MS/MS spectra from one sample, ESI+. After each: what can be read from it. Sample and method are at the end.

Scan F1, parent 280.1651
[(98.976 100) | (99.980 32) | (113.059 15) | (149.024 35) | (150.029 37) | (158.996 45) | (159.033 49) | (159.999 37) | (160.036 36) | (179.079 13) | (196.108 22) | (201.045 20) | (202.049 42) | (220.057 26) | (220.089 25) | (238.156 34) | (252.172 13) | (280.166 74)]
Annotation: Neutral losses: CO to 252.172, C2H2O to 238.156. Elutes at 0.1 min.

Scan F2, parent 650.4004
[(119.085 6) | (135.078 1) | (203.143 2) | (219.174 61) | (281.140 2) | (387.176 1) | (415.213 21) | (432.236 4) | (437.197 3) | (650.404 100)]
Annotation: By mass alone: 119.085 C9H11+. Ranked ion formulas (unconfirmed): C34H56N3O9+ (90% of fragment height). Elutes at 0.6 min.

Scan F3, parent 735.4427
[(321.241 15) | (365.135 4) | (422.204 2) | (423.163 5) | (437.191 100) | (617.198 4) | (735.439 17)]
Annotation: Ranked ion formulas (unconfirmed): C35H69NaO12P+ (88% of fragment height). Elutes at 1.0 min.

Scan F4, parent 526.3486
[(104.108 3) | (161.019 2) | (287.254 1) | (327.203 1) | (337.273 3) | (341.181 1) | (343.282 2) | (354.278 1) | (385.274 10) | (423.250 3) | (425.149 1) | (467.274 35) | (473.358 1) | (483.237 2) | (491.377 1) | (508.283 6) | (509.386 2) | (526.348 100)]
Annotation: Neutral losses: C3H9N to 467.274. By mass alone: 104.108 C5H14NO+. Ranked ion formulas (unconfirmed): C27H48N3O7+ (60% of fragment height). Elutes at 1.4 min.

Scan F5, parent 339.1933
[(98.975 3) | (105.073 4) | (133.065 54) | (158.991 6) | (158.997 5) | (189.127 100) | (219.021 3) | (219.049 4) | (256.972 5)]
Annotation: Ranked ion formulas (unconfirmed): C20H28NaO3+ (48% of fragment height). Elutes at 1.5 min.

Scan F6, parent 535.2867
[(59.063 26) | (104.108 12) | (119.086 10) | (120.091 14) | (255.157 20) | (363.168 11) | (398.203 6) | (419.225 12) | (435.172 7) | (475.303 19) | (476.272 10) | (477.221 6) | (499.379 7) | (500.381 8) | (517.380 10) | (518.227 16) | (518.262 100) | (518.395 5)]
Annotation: Neutral losses: NH3 to 518.262. By mass alone: 119.086 C9H11+. Elutes at 1.8 min.

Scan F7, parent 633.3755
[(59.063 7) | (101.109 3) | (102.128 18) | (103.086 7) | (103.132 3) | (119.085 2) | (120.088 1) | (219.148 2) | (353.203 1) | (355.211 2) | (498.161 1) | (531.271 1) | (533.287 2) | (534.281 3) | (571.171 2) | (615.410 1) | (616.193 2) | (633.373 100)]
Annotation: By mass alone: 119.085 C9H11+, 103.086 C4H11N2O+, 102.128 C6H16N+. Elutes at 2.8 min.

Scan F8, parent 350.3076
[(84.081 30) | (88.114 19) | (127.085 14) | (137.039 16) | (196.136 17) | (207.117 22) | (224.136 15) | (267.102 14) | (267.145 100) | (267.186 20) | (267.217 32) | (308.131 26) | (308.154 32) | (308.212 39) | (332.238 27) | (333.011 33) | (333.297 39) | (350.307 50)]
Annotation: By mass alone: 84.081 C5H10N+. Often a marker: 84.081 (lysine or pipecolate immonium); isomers are possible. Elutes at 2.9 min.

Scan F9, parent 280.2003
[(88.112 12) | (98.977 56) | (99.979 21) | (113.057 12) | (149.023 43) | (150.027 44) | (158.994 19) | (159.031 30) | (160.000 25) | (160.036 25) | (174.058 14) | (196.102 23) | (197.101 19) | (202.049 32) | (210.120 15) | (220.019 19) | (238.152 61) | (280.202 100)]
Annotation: By mass alone: 88.112 C5H14N+. Elutes at 3.4 min.

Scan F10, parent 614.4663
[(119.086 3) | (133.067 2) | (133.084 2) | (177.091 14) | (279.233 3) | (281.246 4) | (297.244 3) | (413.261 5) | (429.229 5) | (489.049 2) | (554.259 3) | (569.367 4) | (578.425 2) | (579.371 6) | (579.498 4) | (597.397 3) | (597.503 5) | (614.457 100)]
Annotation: By mass alone: 119.086 C9H11+. Elutes at 3.9 min.

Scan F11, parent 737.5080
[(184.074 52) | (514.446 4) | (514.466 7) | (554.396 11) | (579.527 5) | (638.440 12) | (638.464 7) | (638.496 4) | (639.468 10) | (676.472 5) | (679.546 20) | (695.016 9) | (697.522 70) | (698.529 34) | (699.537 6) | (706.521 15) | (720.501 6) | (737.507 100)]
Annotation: Tentative composition C37H74N2O10P+. Elutes at 5.1 min.

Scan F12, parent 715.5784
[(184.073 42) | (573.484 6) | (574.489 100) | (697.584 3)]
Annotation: A weak lead: SM 35:2;O2, C40H79N2O6P, [M+H]+. (p = 0.62). Elutes at 5.9 min.
Fragment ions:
- 184.073 C5H15NO4P+

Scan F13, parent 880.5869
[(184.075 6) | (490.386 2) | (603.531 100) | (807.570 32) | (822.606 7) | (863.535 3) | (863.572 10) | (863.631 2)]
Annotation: Ion formula C45H87NO13P+; adduct and structure open. This scan alone may not settle the call. Elutes at 6.0 min.

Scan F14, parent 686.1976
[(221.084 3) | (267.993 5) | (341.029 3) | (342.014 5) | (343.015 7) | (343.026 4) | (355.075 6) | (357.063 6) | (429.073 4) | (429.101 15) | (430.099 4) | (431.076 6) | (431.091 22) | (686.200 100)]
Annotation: Unassigned. Elutes at 8.1 min.

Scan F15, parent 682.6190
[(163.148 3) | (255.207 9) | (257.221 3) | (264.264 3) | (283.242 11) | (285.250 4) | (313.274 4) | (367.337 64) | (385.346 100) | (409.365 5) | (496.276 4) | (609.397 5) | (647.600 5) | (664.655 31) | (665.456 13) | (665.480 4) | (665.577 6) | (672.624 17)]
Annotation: Tentative composition C45H80NO3+. (p = 0.68). Elutes at 8.9 min.
Fragment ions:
- 283.242 C21H31+
- 313.274 C19H37O3+
- 367.337 C27H43+
- 385.346 C27H45O+
Ranked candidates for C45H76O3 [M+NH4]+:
- 24-hydroxycholesterol 3-linoleoate, CCCCCC=CCC=CCCCCCCCC(=O)OC1CCC2(C)C(=CCC3C2CCC2(C)C(C(C)CCC(O)C(C)C)CCC32)C1 (45%)
- something else (55%)

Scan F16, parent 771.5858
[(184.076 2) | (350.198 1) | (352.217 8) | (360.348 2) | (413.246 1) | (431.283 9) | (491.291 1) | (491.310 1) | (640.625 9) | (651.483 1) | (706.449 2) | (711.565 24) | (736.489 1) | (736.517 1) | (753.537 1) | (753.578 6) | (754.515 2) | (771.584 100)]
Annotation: Neutral losses: H2O to 753.578, C2H4O2 to 711.565. Elutes at 9.2 min.

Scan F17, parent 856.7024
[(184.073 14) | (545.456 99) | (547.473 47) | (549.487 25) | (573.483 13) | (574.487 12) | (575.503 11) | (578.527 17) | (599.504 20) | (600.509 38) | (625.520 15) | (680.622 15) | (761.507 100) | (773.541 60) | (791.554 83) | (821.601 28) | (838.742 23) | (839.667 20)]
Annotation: Tentative composition C53H94NO7+. Elutes at 9.2 min.

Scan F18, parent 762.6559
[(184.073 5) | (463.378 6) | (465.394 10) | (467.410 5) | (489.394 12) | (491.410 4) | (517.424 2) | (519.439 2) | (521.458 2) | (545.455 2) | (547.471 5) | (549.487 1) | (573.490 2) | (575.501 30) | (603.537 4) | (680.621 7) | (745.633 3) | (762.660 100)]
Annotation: Ion formula C47H88NO6+; adduct and structure open. Class: Glycerolipids. (p = 1.00). Elutes at 9.3 min.
Fragment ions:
- 184.073 C9H12O4+•
- 463.378 C29H51O4+
- 465.394 C29H53O4+
- 467.410 C29H55O4+
- 489.394 C31H53O4+
- 491.410 C31H55O4+
- 517.424 C33H57O4+
- 519.439 C33H59O4+
- 521.458 C33H61O4+
- 545.455 C35H61O4+
- 547.471 C35H63O4+
- 573.490 C37H65O4+
- 603.537 C39H71O4+
- 680.621 C42H82NO5+ (C5H6O lost)
- 745.633 C47H85O6+ (NH3 lost)
- 762.660 C47H88NO6+ (precursor)

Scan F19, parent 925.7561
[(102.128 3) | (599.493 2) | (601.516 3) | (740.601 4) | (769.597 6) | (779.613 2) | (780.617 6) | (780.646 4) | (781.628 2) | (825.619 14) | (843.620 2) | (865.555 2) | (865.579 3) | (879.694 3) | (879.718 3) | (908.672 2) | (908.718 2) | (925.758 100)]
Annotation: Neutral losses: C2H6O to 879.718. By mass alone: 102.128 C6H16N+. Elutes at 9.6 min.

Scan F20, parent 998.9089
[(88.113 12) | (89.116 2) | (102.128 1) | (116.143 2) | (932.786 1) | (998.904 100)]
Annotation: By mass alone: 116.143 C7H18N+, 102.128 C6H16N+. Elutes at 10.5 min.

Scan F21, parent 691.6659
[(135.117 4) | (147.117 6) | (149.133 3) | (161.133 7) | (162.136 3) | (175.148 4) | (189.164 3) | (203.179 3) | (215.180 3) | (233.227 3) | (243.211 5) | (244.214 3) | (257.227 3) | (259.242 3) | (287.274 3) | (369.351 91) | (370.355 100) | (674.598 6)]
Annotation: By mass alone: 161.133 C12H17+, 147.117 C11H15+. Elutes at 10.5 min.

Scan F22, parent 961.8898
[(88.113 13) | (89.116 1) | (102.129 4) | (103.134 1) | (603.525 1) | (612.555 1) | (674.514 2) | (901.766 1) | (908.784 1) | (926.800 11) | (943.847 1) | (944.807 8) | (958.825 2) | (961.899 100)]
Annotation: Tentative composition C60H117N2O6+. Another ion of the same compound would help confirm this. Elutes at 10.6 min.

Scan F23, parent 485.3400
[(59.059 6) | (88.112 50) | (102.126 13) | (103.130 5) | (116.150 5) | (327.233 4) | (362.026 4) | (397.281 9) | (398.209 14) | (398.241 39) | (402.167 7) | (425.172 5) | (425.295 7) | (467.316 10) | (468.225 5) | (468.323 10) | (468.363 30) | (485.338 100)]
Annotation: By mass alone: 88.112 C5H14N+. Elutes at 11.0 min.

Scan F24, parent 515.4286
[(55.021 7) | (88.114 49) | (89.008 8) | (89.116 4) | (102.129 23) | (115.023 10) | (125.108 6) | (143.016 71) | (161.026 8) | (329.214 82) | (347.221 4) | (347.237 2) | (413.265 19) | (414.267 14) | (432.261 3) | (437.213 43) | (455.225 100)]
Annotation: By mass alone: 125.108 C7H13N2+, 102.129 C6H16N+. Elutes at 13.0 min.

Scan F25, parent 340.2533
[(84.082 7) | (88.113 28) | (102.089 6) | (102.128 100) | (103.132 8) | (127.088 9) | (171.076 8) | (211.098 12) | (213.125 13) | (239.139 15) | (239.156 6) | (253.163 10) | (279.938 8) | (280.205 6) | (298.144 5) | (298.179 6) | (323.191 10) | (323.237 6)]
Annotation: By mass alone: 102.128 C6H16N+, 84.082 C5H10N+. Elutes at 13.2 min.

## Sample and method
Sample origin: Homo sapiens
Material: plasma
Clinical group: healthy control
Treatment: rest
Method: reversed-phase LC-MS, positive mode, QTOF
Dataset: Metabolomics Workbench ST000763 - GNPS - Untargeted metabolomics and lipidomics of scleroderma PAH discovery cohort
